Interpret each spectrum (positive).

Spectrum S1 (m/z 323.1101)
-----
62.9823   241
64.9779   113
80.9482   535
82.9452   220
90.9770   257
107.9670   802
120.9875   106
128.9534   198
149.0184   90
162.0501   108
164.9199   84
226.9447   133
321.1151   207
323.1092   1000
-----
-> Unknown. tR 184 s.

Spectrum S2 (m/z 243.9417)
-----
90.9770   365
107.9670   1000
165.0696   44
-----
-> Likely inorganic or metal-containing ion. tR 185 s.

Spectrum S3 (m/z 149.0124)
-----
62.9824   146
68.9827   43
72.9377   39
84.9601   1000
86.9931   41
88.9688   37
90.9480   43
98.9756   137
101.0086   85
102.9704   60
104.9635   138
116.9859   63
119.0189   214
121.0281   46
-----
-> Likely inorganic or metal-containing ion. tR 185 s.

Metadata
Organism: Nelumbo nucifera
Mass spectrometer: Q Exactive
Study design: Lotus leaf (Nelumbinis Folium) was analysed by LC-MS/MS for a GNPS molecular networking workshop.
Material: leaf
Method: Q Exactive
Project: Workshop molecular network
